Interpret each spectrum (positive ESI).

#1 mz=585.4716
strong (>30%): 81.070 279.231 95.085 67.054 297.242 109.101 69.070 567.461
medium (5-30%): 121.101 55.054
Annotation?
Tentative composition C34H65O7+. RT 466 s.
Annotated peaks: 55.054 C4H7+ | 67.054 C5H7+ | 69.070 C5H9+ | 81.070 C6H9+ | 95.085 C7H11+ | 109.101 C8H13+ | 121.101 C9H13+ | 279.231 C18H31O2+ | 297.242 C18H33O3+ | 567.461 C34H63O6+ (H2O lost)

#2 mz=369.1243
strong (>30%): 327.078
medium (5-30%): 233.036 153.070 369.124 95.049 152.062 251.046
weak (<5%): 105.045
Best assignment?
[M+H]+ of C21H21O4P; a weak lead is diphenyl (4-propan-2-ylphenyl) phosphate, CC(C)c1ccc(OP(=O)(Oc2ccccc2)Oc2ccccc2)cc1 or something close to it. Class: Organic phosphoric acids and derivatives. RT 469 s.
Chance of each structure for C21H21O4P [M+H]+: 2-Isopropylphenyl diphenyl phosphate, CC(C)c1ccccc1OP(=O)(Oc1ccccc1)Oc1ccccc1: 0.30 | diphenyl (4-propan-2-ylphenyl) phosphate, CC(C)c1ccc(OP(=O)(Oc2ccccc2)Oc2ccccc2)cc1: 0.19 | diphenyl (3-propan-2-ylphenyl) phosphate, CC(C)c1cccc(OP(=O)(Oc2ccccc2)Oc2ccccc2)c1: 0.03 | not listed: 0.48
Annotated peaks: 95.049 C6H7O+ | 152.062 C12H8+• | 153.070 C12H9+ | 233.036 C12H10O3P+ (C9H12O lost) | 251.046 C12H12O4P+ (C9H10 lost) | 327.078 C18H16O4P+ (C3H6 lost) | 369.124 precursor

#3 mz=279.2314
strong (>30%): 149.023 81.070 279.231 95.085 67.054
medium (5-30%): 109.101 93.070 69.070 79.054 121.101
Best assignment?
Composition C18H31O2+; not identified further. Possibly formed in the source. RT 465 s.
Annotated peaks: 67.054 C5H7+ | 69.070 C5H9+ | 79.054 C6H7+ | 81.070 C6H9+ (C12H22O2 lost) | 93.070 C7H9+ (C11H22O2 lost) | 95.085 C7H11+ (C11H20O2 lost) | 109.101 C8H13+ (C10H18O2 lost) | 121.101 C9H13+ (C9H18O2 lost) | 279.231 precursor

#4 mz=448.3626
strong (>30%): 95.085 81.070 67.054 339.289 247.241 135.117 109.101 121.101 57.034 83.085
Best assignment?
[M+NH4]+ of C24H46O6; a weak lead is Diglyceryl monooleate, CCCCCCCCC=CCCCCCCCC(=O)OCC(O)COCC(O)CO or something close to it. Class: Glycerolipids. RT 465 s.
Chance of each structure for C24H46O6 [M+NH4]+: Diglyceryl monooleate, CCCCCCCCC=CCCCCCCCC(=O)OCC(O)COCC(O)CO: 0.28 | [2-(2,3-dihydroxypropoxy)-3-hydroxypropyl] octadec-9-enoate, CCCCCCCCC=CCCCCCCCC(=O)OCC(CO)OCC(O)CO: 0.09 | CCCCCCCCC=CCCCCCCCC(=O)OC(CO)COCC(O)CO: 0.06 | not listed: 0.57
Annotated peaks: 57.034 C3H5O+ | 67.054 C5H7+ | 81.070 C6H9+ | 83.085 C6H11+ | 95.085 C7H11+ | 109.101 C8H13+ | 121.101 C9H13+ | 135.117 C10H15+ | 339.289 C21H39O3+ (C3H11NO3 lost)

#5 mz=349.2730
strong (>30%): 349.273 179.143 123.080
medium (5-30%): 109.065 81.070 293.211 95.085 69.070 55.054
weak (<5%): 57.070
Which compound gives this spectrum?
[M+H]+ of C22H36O3; a weak lead is 12,15-Epoxy-13,14-dimethyleicosa-10,12,14-trienoic acid, CCCCCc1oc(C=CCCCCCCCCC(=O)O)c(C)c1C or something close to it. Class: Fatty Acyls. RT 468 s.
Chance of each structure for C22H36O3 [M+H]+: 12,15-Epoxy-13,14-dimethyleicosa-10,12,14-trienoic acid, CCCCCc1oc(C=CCCCCCCCCC(=O)O)c(C)c1C: 0.55 | not listed: 0.45
Annotated peaks: 55.054 C4H7+ | 57.070 C4H9+ | 69.070 C5H9+ | 81.070 C6H9+ | 95.085 C7H11+ | 109.065 C7H9O+ | 123.080 C8H11O+ | 179.143 C12H19O+ (C10H18O2 lost) | 293.211 C18H29O3+ (C4H8 lost) | 349.273 precursor

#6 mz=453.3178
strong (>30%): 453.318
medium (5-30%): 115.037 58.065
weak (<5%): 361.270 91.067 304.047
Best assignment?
Tentative composition C24H46NaO6+. This scan alone may not settle the call. RT 465 s.
Chance of each structure for C24H46O6 [M+Na]+: Sorbitan stearate, CCCCCCCCCCCCCCCCCC(=O)OCC(O)C1OCC(O)C1O: 0.21 | not listed: 0.79
Annotated peaks: 115.037 C3H8NaO3+ | 361.270 C21H38NaO3+ (C3H8O3 lost) | 453.318 precursor

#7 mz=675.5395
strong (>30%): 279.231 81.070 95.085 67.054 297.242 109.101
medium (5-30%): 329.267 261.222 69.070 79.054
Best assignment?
Tentative composition C37H76N2O6P+. Another ion of the same compound would help confirm this. RT 470 s.
Annotated peaks: 67.054 C5H7+ | 69.070 C5H9+ | 79.054 C6H7+ | 81.070 C6H9+ | 95.085 C7H11+ | 109.101 C8H13+ | 261.222 C18H29O+ | 279.231 C18H31O2+ | 297.242 C18H33O3+

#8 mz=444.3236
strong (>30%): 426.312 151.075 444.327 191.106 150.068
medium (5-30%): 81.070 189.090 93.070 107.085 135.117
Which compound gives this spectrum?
Fragments with one fitting formula: 135.117 C10H15+, 107.085 C8H11+, 93.070 C7H9+, 81.070 C6H9+. Formula candidates: C24H47NO4P+ (score 0.46, explains 100%). RT 466 s.

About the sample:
Organism or sample type: Mus musculus
MS platform: Q Exactive
Preparation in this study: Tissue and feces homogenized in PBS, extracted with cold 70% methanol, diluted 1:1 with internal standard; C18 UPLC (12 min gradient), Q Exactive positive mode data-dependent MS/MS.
Genotype: heterozygous Baat knockout
Extract: 70% methanol
Material: feces
Project: BAAT knockout mouse metabolome
Accession: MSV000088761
